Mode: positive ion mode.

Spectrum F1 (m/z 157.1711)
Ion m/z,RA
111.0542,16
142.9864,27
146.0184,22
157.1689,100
Best ion formula, uncertain: C9H21N2+. A better scan would help confirm this. Observed at 0.3 min.

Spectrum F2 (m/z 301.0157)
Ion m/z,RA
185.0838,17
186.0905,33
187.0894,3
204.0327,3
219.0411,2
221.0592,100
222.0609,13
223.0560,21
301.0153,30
Neutral losses: SO3 to 221.0592. Ranked ion formulas (unconfirmed): C10H10ClN4O3S+ (58% of fragment height). Observed at 1.5 min.

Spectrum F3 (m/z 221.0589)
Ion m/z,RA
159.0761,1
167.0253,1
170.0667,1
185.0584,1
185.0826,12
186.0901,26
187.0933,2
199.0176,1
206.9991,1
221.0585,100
Likely formula C10H9ClN4 ([M+H]+, ion C10H10ClN4+). Confidence 0.81. Observed at 1.7 min.
Peak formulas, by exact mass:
  m/z 185.0826 C10H9N4+ (HCl lost)
  m/z 221.0585 precursor

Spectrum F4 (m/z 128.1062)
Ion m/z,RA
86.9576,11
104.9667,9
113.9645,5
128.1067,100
Best ion formula, uncertain: C7H14NO+. Observed at 1.8 min.

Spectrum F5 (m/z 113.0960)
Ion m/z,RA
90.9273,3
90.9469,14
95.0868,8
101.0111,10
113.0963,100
Likely formula C7H12O ([M+H]+, ion C7H13O+). Observed at 1.8 min.

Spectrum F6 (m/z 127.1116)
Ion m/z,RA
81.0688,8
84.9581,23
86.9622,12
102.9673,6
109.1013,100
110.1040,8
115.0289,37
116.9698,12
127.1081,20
Likely formula C8H14O ([M+H]+, ion C8H15O+). Confidence 0.86. Observed at 2.5 min.
Peak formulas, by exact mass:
  m/z 81.0688 C6H9+ (C2H6O lost)
  m/z 109.1013 C8H13+ (H2O lost)

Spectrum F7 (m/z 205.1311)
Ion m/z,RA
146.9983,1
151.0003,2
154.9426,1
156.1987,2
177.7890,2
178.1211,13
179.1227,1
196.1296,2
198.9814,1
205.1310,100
The ion is C10H18N2NaO+. A better scan would help confirm this. Confidence 0.91. Observed at 3.1 min.
Peak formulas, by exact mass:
  m/z 178.1211 C9H17NNaO+ (HCN lost)
  m/z 205.1310 precursor

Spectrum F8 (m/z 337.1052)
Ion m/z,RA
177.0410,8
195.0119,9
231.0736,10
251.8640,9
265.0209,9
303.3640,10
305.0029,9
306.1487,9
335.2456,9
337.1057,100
The ion is C18H18NaO5+. This ion alone may not settle the call. Observed at 3.3 min.

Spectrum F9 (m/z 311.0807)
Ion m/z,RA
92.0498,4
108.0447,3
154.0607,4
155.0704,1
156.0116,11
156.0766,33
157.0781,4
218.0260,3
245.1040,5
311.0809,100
Likely Sulfadimethoxine, COc1cc(NS(=O)(=O)c2ccc(N)cc2)nc(OC)n1 (C12H14N4O4S, [M+H]+). Confidence 0.76. Observed at 3.3 min.
Possible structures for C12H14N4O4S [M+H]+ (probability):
  Sulfadimethoxine, COc1cc(NS(=O)(=O)c2ccc(N)cc2)nc(OC)n1, p=0.76
  sulphamoprine, COc1cc(OC)nc(NS(=O)(=O)c2ccc(N)cc2)n1, p=0.09
  Sulfadoxine, COc1ncnc(NS(=O)(=O)c2ccc(N)cc2)c1OC, p=0.05
  other, p=0.10
Peak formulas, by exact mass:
  m/z 92.0498 C6H6N+
  m/z 108.0447 C6H6NO+
  m/z 154.0607 C6H8N3O2+
  m/z 155.0704 C8H11O3+
  m/z 156.0116 C6H6NO2S+
  m/z 156.0766 C6H10N3O2+
  m/z 218.0260 C11H8NO2S+ (CH7N3O2 lost)
  m/z 245.1040 C12H13N4O2+ (H2O2S lost)
  m/z 311.0809 precursor

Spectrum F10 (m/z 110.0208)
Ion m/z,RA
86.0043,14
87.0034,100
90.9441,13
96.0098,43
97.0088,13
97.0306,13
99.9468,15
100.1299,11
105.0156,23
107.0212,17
Probably not a sample metabolite as such: magnesium adduct ion, MgC2H4N3O+. A better scan would help confirm this. Confidence 0.90. Observed at 4.4 min.

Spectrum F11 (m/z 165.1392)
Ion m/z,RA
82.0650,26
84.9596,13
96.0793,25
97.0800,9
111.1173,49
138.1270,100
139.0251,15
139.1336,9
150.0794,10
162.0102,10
Best ion formula, uncertain: C10H17N2+. A better scan would help confirm this. Confidence 0.89. Observed at 4.5 min.
Possible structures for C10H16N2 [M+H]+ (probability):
  2,2,5,5-tetramethylhexanedinitrile, CC(C)(C#N)CCC(C)(C)C#N, p=0.08
  2,5-diisocyano-2,5-dimethylhexane, [C-]#[N+]C(C)(C)CCC(C)(C)[N+]#[C-], p=0.06
  other, p=0.86
Peak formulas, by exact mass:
  m/z 82.0650 C5H8N+ (C5H9N lost)
  m/z 96.0793 C6H10N+ (C4H7N lost)
  m/z 111.1173 C8H15+ (C2H2N2 lost)
  m/z 138.1270 C9H16N+ (HCN lost)

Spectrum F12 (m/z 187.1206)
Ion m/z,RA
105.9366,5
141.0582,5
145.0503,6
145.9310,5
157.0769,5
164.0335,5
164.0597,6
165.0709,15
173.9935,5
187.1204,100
Best ion formula, uncertain: C10H16N2Na+. This ion alone may not settle the call. Observed at 4.5 min.

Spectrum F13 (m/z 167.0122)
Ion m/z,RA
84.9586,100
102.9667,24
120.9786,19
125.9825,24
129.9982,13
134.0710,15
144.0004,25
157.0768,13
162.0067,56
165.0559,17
Reads as inorganic or metal-containing ion. Confidence 0.80. Observed at 4.7 min.

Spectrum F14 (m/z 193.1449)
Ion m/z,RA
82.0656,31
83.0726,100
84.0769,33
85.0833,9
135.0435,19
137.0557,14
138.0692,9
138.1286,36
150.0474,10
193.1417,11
No annotation. Observed at 5.2 min.

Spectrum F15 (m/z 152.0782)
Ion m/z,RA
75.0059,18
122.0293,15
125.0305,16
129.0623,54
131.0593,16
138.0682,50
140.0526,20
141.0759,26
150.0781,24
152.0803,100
No annotation. Observed at 5.2 min.

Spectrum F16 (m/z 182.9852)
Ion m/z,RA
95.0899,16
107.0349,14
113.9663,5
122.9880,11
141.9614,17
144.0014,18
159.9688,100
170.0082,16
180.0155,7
Reads as inorganic or metal-containing ion. Confidence 0.80. Observed at 5.3 min.

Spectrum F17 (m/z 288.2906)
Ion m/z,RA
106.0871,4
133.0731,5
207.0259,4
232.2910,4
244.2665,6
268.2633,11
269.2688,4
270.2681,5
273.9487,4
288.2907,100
Best ion formula, uncertain: C17H38NO2+. Observed at 5.8 min.

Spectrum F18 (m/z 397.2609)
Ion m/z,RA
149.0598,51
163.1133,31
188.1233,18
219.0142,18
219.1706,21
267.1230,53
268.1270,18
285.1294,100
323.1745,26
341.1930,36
Best ion formula, uncertain: C22H37O6+. A better scan would help confirm this. Much of the strong signal is not assigned to this ion. Observed at 5.8 min.

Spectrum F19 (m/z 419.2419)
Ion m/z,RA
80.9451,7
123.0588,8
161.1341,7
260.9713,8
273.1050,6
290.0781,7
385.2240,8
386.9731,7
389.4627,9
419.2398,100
Best ion formula, uncertain: C22H36NaO6+. This ion alone may not settle the call. Observed at 5.8 min.

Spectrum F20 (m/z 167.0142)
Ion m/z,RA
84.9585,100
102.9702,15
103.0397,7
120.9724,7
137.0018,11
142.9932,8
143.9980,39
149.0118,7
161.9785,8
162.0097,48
Probably not a sample metabolite as such: manganese adduct ion, MnC6H10NO+. Confidence 0.63. Observed at 5.9 min.

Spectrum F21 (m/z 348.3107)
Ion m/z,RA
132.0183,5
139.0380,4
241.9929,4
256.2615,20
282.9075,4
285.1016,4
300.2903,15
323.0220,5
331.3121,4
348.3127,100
Best ion formula, uncertain: C19H42NO4+. Observed at 5.9 min.

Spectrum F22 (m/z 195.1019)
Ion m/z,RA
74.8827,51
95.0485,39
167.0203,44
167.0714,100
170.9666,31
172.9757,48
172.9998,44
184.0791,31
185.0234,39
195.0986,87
Likely formula C11H14O3 ([M+H]+, ion C11H15O3+). Observed at 6.0 min.

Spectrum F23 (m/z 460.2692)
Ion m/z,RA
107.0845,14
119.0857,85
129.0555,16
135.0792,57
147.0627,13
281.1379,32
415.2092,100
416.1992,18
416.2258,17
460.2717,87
Neutral losses: C2H7N to 415.2092. Observed at 6.1 min.

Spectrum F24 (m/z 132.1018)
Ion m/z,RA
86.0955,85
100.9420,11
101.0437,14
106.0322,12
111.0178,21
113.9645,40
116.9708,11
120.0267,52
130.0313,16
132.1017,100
Likely formula C6H13NO2 ([M+H]+, ion C6H14NO2+). Observed at 6.2 min.

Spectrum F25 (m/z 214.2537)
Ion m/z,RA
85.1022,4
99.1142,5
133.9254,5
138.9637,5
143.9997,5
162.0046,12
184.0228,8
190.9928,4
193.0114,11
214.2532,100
Best ion formula, uncertain: C14H32N+. A better scan would help confirm this. Observed at 6.4 min.

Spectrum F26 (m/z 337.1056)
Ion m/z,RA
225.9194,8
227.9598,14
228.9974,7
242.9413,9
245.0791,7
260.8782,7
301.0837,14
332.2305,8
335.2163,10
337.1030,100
Neutral losses: 2 H2O to 301.0837. Observed at 6.4 min.

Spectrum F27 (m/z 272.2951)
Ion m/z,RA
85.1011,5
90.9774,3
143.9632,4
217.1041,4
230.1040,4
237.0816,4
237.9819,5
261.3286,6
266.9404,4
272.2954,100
Best ion formula, uncertain: C17H38NO+. A better scan would help confirm this. Observed at 6.7 min.

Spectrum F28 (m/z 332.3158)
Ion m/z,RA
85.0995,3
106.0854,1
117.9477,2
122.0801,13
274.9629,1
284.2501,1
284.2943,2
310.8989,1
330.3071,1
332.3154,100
Best ion formula, uncertain: C19H42NO3+. Confidence 0.89. Observed at 6.7 min.
Peak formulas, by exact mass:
  m/z 106.0854 C4H12NO2+
  m/z 122.0801 C4H12NO3+
  m/z 284.2943 C18H38NO+ (CH4O2 lost)
  m/z 332.3154 precursor

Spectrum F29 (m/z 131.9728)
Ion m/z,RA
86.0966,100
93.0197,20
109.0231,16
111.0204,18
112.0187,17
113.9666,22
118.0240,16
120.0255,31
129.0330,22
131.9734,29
Unassigned. Observed at 6.8 min.

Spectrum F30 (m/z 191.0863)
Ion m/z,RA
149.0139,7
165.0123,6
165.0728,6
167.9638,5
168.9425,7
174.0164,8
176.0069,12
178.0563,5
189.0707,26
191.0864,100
Best ion formula, uncertain: C15H11+. May be an in-source fragment. Observed at 7.0 min.

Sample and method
Mass spectrometer: maXis
Sample: run type: blank
Data set: CalTech murine model autism study
Keywords: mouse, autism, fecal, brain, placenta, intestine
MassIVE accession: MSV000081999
